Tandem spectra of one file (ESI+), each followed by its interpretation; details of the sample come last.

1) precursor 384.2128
55.906=69
75.076=75
84.081=99 [C5H10N+]
110.071=178 [C5H8N3+]
116.925=90
128.937=75
210.897=104
284.340=88
296.197=126 [C15H26N3O3+ (loss of C3H4O3)]
338.207=131 [C17H28N3O4+ (loss of CH2O2)]
342.201=104 [C16H28N3O5+ (loss of C2H2O)]
384.212=999 [C18H30N3O6+ (precursor)]
What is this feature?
Best ion formula, uncertain: C18H30N3O6+. A better scan would help confirm this. Confidence 0.74. Retention 2.1 min.
Chance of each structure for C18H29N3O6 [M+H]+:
CCCNC(=O)C1OC1C(=O)NC(C(=O)N1CCCC1C(=O)O)C(C)CC: 0.12
something else: 0.88

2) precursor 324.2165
70.065=22 [C4H8N+]
84.081=32 [C5H10N+]
92.064=21
98.059=23 [C5H8NO+]
101.059=81 [C5H9O2+]
115.907=21
118.851=21
123.117=27 [C9H15+]
148.112=24 [C10H14N+]
164.108=24 [C10H14NO+]
183.009=20
185.945=22
248.164=34 [C15H22NO2+ (loss of C3H8O2)]
273.978=24
288.195=27 [C18H26NO2+ (loss of 2 H2O)]
306.205=231 [C18H28NO3+ (loss of H2O)]
324.217=999 [C18H30NO4+ (precursor)]
What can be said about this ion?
The ion is C18H30NO4+. A better scan would help confirm this. Confidence 0.97. Retention 2.1 min.
Chance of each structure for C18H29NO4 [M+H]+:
Cicloprolol, CC(C)NCC(O)COc1ccc(OCCOCC2CC2)cc1: 0.10
something else: 0.90

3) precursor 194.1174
58.066=183 [C3H8N+]
107.049=37 [C7H7O+ (loss of C4H9NO)]
135.044=735 [C8H7O2+ (loss of C3H9N)]
136.047=41
150.127=54 [C10H16N+ (loss of CO2)]
194.117=999 [C11H16NO2+ (precursor)]
What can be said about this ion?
Tentatively (4-carboxyphenyl)methyl-trimethylazanium, C[N+](C)(C)Cc1ccc(C(=O)O)cc1 or a related isomer (C11H16NO2, [M]+). Confidence 0.52. Retention 2.1 min.
Chance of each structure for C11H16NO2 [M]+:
(4-carboxyphenyl)methyl-trimethylazanium, C[N+](C)(C)Cc1ccc(C(=O)O)cc1: 0.50
(3-carboxyphenyl)methyl-trimethylazanium, C[N+](C)(C)Cc1cccc(C(=O)O)c1: 0.06
something else: 0.44

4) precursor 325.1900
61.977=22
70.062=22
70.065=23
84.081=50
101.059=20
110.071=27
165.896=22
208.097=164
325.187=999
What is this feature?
Low-mass fragments fit 110.071 C5H8N3+, 84.081 C5H10N+, 70.065 C4H8N+. No formula scored well. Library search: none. Retention 2.2 min.

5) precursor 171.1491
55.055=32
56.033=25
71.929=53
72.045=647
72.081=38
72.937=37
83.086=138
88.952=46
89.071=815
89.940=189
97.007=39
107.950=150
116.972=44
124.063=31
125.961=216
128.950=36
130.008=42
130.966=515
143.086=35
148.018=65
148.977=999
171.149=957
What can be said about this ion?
Best ion formula, uncertain: C9H19N2O+. Retention 2.2 min.

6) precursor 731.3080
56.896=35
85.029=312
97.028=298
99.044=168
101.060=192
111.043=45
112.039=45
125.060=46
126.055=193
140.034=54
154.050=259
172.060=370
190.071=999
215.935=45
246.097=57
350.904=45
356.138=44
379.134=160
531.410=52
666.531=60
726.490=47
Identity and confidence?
Low-mass fragments fit 154.050 C7H8NO3+, 140.034 C6H6NO3+, 126.055 C6H8NO2+, 101.060 C5H9O2+, 99.044 C5H7O2+, 97.028 C5H5O2+, 85.029 C4H5O2+. No formula scored well. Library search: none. Retention 2.2 min.

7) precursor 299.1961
52.959=47
60.933=54
84.081=79 [C5H10N+]
90.056=62
95.060=261 [C5H7N2+]
101.059=58 [C5H9O2+]
110.071=69
112.023=57
113.071=663 [C5H9N2O+]
199.086=160
299.195=999 [C15H27N2O4+ (precursor)]
What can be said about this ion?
Best ion formula, uncertain: C15H27N2O4+. A better scan would help confirm this. Confidence 0.86. Retention 2.2 min.

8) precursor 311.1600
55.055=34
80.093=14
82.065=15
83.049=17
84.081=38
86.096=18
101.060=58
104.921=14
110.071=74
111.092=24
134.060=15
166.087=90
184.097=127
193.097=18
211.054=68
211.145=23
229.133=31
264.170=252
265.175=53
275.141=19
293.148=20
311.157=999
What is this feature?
Low-mass fragments fit 166.087 C9H12NO2+, 111.092 C6H11N2+, 110.071 C5H8N3+, 101.060 C5H9O2+, 86.096 C5H12N+, 84.081 C5H10N+, 83.049 C5H7O+, 82.065 C5H8N+, 55.055 C4H7+. No formula scored well. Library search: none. Retention 2.2 min.

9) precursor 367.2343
84.081=142 [C5H10N+]
147.091=294 [C9H11N2+]
212.191=30
214.168=28
220.133=34
281.149=999 [C14H21N2O4+ (loss of C4H10N2)]
282.152=50
350.135=294
350.207=42 [C18H28N3O4+ (loss of NH3)]
367.238=40 [C18H31N4O4+ (precursor)]
Identity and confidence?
Ion C18H31N4O4+, likely [M+H]+ of C18H30N4O4; structure open. A better scan would help confirm this. Confidence 0.71. Retention 2.2 min.

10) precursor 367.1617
73.082=22
84.081=46 [C5H10N+]
90.992=22
99.075=22
103.976=22
130.087=28
130.098=21
147.091=230 [C9H11N2+]
200.833=25
238.144=26
262.857=24
281.118=37
281.149=999 [C14H21N2O4+ (loss of C2H2N2O2)]
281.179=48
282.153=32
350.134=280 [C16H20N3O6+ (loss of NH3)]
Annotation?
Best ion formula, uncertain: C16H23N4O6+. A better scan would help confirm this. Confidence 0.78. Retention 2.2 min.

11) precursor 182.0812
72.937=61
97.062=51
109.072=49
112.075=53
113.964=243
116.966=57
119.086=70
121.065=64 [C8H9O+ (loss of CH3NO2)]
121.101=66
122.060=95 [C7H8NO+ (loss of C2H4O2)]
123.080=70 [C8H11O+ (loss of CHNO2)]
135.080=72
136.075=403 [C8H10NO+ (loss of CH2O2)]
140.069=230
164.071=263 [C9H10NO2+ (loss of H2O)]
165.055=62 [C9H9O3+ (loss of NH3)]
182.081=999 [C9H12NO3+ (precursor)]
What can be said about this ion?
Ion C9H12NO3+, likely [M+H]+ of C9H11NO3; structure open. A better scan would help confirm this. Confidence 0.82. Retention 2.2 min.

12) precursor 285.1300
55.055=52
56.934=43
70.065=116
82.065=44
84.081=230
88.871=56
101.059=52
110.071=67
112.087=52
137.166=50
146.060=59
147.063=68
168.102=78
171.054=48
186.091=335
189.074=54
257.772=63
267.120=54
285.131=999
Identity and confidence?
Losses from the precursor: H2O to 267.120. Low-mass fragments fit 110.071 C5H8N3+, 84.081 C5H10N+, 82.065 C5H8N+, 70.065 C4H8N+, 55.055 C4H7+. No formula scored well. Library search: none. Retention 2.2 min.

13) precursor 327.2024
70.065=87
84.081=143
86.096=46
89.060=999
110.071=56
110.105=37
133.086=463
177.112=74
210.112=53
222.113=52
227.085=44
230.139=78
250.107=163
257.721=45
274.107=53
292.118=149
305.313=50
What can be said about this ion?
Tentative formulas, best first: C15H27N4O4+ (67% of fragment height). If right, neutral C15H26N4O4, [M+H]+. Assuming C15H27N4O4+: fragment formulas: 230.139 C11H20NO4+, 222.113 C12H16NO3+, 210.112 C11H16NO3+, 110.071 C5H8N3+, 86.096 C5H12N+, 84.081 C5H10N+, 70.065 C4H8N+. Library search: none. Retention 2.3 min.

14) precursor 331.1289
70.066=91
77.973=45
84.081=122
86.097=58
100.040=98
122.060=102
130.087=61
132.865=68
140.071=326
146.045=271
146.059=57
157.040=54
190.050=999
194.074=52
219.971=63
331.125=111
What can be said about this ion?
Tentative formulas, best first: C17H19N2O5+ (82% of fragment height). If right, neutral C17H18N2O5, [M+H]+. Assuming C17H19N2O5+: assigned ions: 190.050 C10H8NO3+, 157.040 C9H5N2O+, 146.059 C9H8NO+, 146.045 C5H8NO4+, 140.071 C7H10NO2+, 130.087 C6H12NO2+, 122.060 C7H8NO+, 100.040 C4H6NO2+, 86.097 C5H12N+, 84.081 C5H10N+, 70.066 C4H8N+. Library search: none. Retention 2.3 min.

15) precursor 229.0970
70.065=33
84.081=30
146.060=33
182.155=25
183.092=959 [C12H11N2+ (loss of CH2O2)]
184.095=35
188.070=19
220.027=23
229.097=999 [C13H13N2O2+ (precursor)]
What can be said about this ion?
Best ion formula, uncertain: C13H13N2O2+. Confidence 0.76. Retention 2.3 min.
Chance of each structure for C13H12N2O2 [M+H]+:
CC1=NC(C(=O)O)Cc2c1[nH]c1ccccc21: 0.32
something else: 0.68

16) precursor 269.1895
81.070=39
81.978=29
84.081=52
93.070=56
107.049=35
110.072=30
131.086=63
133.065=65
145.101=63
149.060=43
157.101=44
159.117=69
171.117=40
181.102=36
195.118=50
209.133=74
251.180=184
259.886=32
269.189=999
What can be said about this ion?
Losses from the precursor: H2O to 251.180. Low-mass fragments fit 171.117 C13H15+, 159.117 C12H15+, 157.101 C12H13+, 145.101 C11H13+, 107.049 C7H7O+, 93.070 C7H9+, 81.070 C6H9+. No formula scored well. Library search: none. Retention 2.3 min.

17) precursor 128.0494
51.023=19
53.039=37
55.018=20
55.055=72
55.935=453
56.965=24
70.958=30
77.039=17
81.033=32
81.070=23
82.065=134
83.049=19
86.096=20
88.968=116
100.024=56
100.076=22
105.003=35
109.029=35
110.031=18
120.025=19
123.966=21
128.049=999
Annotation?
The ion is C9H6N+. This ion alone may not settle the call. Retention 2.3 min.

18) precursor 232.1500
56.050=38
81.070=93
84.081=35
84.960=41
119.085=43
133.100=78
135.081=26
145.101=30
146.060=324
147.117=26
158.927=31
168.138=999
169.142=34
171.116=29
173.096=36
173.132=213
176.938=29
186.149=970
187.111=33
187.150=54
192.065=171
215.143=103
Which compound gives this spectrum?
No formula scored well. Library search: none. Retention 2.3 min.

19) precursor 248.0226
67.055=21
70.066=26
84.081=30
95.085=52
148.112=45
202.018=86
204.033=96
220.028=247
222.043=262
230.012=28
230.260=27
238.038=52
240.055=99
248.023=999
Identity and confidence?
Probably not a sample metabolite as such: calcium adduct ion, CaC10H10NO4+. Confidence 0.82. Retention 2.4 min.

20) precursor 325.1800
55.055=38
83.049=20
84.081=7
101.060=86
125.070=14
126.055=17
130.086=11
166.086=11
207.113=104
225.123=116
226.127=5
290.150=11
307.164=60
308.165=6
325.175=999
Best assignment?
Low-mass fragments fit 101.060 C5H9O2+, 84.081 C5H10N+, 83.049 C5H7O+, 55.055 C4H7+. No formula scored well. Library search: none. Retention 2.4 min.

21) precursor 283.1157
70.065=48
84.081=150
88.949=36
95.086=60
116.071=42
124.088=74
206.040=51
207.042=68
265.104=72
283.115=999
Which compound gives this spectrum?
Low-mass fragments fit 116.071 C5H10NO2+, 95.086 C7H11+, 84.081 C5H10N+, 70.065 C4H8N+. No formula scored well. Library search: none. Retention 2.4 min.

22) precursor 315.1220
70.007=21
70.066=34
72.081=42
84.044=26
84.081=44
96.044=24
98.096=27
121.065=22
123.044=999 [C7H7O2+]
137.060=145 [C8H9O2+]
149.060=120 [C9H9O2+]
156.138=44
161.059=100 [C10H9O2+]
173.061=43
175.075=129 [C11H11O2+]
187.075=105 [C12H11O2+]
268.073=32
269.081=30
279.101=46 [C18H15O3+ (loss of 2 H2O)]
282.089=30
297.112=443 [C18H17O4+ (loss of H2O)]
298.114=33
Which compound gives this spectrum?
Ion C18H19O5+, likely [M+H]+ of C18H18O5; structure open. Confidence 0.75. Retention 2.4 min.

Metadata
Source: Mus musculus
Mass spectrometer: Q Exactive
Study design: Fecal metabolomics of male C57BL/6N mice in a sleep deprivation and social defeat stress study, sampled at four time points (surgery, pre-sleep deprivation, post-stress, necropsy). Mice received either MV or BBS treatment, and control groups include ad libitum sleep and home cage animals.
Run details: extract: methanol-water (1:1); strain: C57BL/6N; treatment: MV; method: C18 reverse phase, positive mode, Q Exactive; sleep: ad libitum; latitude and longitude as deposited: 42.06 N, 87.67 W; material: stool; time: surgery
Project: ONR Primary - Stool
Accession: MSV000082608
